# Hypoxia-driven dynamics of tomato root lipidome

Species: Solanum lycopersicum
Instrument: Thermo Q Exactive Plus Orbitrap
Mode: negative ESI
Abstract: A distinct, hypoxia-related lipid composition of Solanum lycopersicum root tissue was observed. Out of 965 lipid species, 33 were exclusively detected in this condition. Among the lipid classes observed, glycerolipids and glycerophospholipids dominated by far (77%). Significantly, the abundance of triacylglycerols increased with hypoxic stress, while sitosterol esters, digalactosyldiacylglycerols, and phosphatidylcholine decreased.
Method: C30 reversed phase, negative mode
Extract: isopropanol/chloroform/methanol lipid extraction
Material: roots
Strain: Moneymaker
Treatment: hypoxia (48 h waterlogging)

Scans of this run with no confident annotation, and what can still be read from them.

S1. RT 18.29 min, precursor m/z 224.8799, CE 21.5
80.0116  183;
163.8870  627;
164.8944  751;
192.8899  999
Reads as inorganic or metal-containing ion. Estimated probability 0.80.

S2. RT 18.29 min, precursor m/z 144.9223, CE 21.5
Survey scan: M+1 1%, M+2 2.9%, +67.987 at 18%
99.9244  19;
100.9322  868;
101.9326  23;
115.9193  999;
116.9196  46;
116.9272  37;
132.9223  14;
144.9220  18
Reads as inorganic or metal-containing ion. Estimated probability 0.80.

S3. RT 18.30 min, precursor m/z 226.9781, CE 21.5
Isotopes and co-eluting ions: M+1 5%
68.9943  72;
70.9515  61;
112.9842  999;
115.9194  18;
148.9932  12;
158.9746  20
Reads as inorganic or metal-containing ion. This scan alone may not settle the call. Estimated probability 0.78.

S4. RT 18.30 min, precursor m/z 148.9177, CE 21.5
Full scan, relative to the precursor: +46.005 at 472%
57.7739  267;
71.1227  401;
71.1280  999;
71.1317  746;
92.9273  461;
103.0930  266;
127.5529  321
Reads as inorganic or metal-containing ion. This scan alone may not settle the call. Estimated probability 0.78.

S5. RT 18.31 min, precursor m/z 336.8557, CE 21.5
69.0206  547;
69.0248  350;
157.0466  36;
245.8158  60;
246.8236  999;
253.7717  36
Reads as inorganic or metal-containing ion. This scan alone may not settle the call. Estimated probability 0.78.

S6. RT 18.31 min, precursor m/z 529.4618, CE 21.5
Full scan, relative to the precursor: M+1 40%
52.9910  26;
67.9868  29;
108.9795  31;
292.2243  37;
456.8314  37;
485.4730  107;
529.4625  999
Best ion formula, uncertain: C35H61O3-. This scan alone may not settle the call.

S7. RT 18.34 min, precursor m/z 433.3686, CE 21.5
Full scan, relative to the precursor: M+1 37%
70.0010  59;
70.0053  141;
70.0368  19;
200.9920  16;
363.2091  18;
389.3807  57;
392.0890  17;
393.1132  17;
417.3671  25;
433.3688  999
Ion formula C28H49O3-; adduct and structure open. This scan alone may not settle the call.

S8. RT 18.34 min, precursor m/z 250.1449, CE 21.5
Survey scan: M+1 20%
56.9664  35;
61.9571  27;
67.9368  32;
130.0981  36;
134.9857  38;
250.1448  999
Reads as inorganic or metal-containing ion. This scan alone may not settle the call. Estimated probability 0.78.
